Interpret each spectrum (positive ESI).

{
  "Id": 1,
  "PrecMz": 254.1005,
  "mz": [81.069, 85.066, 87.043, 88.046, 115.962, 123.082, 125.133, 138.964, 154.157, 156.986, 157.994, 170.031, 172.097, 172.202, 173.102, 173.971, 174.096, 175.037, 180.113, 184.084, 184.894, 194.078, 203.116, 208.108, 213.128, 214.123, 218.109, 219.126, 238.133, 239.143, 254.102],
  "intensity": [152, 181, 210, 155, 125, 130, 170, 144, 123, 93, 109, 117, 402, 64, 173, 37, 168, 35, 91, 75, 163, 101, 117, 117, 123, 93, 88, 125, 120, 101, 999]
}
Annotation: Tentative composition C10H17NNaO5+. Elutes at 503 s.

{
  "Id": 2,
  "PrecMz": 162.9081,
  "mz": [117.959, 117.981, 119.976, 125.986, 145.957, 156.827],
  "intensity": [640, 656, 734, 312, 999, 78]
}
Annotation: Reads as inorganic or metal-containing ion. Confidence 0.80. Elutes at 519 s.

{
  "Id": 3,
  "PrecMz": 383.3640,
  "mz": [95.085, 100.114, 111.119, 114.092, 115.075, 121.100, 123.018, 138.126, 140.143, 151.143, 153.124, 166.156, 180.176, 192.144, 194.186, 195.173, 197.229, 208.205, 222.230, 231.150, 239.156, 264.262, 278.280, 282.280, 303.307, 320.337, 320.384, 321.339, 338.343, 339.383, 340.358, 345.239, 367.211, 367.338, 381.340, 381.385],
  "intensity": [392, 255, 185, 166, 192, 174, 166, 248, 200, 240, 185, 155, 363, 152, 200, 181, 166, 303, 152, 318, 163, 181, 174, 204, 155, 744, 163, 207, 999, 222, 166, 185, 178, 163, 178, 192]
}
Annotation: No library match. No confident formula. Neutral losses: HNCO to 340.358, CH3NO to 338.343. Elutes at 520 s.

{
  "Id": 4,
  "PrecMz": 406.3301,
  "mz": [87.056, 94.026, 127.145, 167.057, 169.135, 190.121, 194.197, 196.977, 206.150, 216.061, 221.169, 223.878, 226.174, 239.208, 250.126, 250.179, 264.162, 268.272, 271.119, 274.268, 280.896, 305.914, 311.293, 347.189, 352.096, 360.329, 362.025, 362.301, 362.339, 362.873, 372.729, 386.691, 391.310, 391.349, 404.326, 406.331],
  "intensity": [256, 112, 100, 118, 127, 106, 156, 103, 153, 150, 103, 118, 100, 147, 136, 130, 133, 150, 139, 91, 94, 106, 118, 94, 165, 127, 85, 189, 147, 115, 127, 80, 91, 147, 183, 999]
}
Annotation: Tentative composition C25H44NO3+. A better scan would help confirm this. Much of the strong signal is not assigned to this ion. Elutes at 523 s.

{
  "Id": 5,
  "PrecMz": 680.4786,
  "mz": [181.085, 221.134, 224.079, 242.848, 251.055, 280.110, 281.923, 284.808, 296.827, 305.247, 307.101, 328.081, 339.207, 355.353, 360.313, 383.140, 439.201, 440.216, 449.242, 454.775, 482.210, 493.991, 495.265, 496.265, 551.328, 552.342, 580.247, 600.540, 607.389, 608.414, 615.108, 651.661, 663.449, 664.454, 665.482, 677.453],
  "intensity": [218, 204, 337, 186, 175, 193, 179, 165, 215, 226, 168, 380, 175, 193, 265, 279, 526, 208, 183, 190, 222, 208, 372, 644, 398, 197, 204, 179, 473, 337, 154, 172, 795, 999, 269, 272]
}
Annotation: Tentative composition C42H67NO4P+. This ion alone may not settle the call. Elutes at 527 s.

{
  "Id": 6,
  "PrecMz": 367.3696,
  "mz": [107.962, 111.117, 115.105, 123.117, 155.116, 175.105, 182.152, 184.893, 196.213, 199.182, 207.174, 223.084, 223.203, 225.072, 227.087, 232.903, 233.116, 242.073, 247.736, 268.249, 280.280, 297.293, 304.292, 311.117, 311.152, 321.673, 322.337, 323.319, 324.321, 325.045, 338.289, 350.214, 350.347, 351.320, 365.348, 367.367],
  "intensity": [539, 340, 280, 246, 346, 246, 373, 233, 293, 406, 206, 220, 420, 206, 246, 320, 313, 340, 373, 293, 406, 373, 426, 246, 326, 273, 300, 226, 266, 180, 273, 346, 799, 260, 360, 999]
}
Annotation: Tentative composition C23H47N2O+. Much of the strong signal is not assigned to this ion. Elutes at 531 s.

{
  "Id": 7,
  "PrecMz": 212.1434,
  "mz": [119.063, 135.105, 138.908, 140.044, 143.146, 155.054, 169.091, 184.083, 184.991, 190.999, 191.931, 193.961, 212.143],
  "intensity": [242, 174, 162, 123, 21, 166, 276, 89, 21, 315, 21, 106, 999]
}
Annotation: Tentative composition C15H18N+. A better scan would help confirm this. Elutes at 536 s.

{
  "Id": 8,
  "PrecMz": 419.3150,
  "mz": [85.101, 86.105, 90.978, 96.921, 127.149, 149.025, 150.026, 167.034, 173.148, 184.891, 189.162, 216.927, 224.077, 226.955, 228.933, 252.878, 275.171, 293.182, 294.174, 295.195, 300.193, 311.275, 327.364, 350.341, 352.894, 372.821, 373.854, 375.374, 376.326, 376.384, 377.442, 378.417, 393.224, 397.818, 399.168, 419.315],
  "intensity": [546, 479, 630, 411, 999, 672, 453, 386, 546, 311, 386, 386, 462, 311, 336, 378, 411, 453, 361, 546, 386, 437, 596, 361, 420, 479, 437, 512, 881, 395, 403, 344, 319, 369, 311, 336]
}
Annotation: Tentative composition C26H43O4+. A better scan would help confirm this. Much of the strong signal is not assigned to this ion. Elutes at 537 s.

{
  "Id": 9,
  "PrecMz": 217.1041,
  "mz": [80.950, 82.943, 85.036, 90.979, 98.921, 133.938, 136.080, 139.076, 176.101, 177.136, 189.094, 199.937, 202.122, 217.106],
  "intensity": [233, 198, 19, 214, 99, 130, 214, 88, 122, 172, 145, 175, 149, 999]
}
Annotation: Reads as inorganic or metal-containing ion. A better scan would help confirm this. Confidence 0.76. Elutes at 567 s.

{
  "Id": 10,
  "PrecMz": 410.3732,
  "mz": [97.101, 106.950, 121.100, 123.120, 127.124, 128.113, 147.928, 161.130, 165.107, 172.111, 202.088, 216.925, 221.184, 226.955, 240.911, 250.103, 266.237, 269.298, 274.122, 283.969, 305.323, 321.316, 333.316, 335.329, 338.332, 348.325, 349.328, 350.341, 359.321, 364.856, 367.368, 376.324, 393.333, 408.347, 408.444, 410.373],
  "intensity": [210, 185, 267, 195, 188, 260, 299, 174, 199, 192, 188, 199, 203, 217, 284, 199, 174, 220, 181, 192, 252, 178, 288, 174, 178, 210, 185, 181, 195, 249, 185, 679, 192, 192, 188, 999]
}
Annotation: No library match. No confident formula. Neutral losses: HNCO to 367.368. Elutes at 569 s.

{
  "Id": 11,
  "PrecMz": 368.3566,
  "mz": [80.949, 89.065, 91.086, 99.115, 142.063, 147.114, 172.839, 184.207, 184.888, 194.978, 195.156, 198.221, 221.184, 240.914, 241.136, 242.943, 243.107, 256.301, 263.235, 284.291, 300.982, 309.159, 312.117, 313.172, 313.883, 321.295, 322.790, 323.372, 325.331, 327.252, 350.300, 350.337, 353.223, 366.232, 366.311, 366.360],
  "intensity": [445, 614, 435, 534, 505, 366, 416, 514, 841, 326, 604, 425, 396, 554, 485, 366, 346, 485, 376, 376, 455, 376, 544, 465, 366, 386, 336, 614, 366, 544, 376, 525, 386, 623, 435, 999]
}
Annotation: Tentative composition C23H46NO2+. A better scan would help confirm this. Much of the strong signal is not assigned to this ion. Elutes at 569 s.

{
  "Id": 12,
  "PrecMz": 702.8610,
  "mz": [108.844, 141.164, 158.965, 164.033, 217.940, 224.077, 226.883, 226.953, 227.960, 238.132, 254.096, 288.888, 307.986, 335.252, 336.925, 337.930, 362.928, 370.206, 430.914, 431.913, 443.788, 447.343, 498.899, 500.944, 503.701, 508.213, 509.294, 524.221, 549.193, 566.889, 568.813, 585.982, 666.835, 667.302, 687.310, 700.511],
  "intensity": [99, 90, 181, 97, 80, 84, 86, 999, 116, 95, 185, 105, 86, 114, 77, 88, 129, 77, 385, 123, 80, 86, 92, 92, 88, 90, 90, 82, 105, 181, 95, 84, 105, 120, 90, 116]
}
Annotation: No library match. No confident formula. Elutes at 595 s.

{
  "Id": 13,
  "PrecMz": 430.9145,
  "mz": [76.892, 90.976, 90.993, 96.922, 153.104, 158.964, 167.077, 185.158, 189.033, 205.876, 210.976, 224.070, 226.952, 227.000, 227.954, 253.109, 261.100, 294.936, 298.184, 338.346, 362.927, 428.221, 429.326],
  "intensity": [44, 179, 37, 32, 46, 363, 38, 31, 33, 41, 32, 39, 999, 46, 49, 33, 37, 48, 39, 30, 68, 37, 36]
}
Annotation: Reads as inorganic or metal-containing ion. Confidence 0.80. Elutes at 595 s.

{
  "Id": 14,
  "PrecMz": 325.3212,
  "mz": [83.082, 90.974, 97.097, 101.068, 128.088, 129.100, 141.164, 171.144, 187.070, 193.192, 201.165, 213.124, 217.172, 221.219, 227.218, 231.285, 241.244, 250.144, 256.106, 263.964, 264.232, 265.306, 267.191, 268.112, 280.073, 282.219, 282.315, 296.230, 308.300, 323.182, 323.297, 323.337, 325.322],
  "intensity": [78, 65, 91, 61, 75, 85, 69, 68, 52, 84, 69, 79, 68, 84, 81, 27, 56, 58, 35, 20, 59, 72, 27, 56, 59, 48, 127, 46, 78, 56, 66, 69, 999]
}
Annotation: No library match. No confident formula. Neutral losses: HNCO to 282.315. Elutes at 597 s.

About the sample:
Source: Pan troglodytes
MS platform: maXis
Preparation in this study: Skin swabs extracted; C18 reversed-phase LC-MS/MS, positive mode, maXis qTOF.
Method: C18 reversed-phase, positive mode, maXis
Material: skin swab
Data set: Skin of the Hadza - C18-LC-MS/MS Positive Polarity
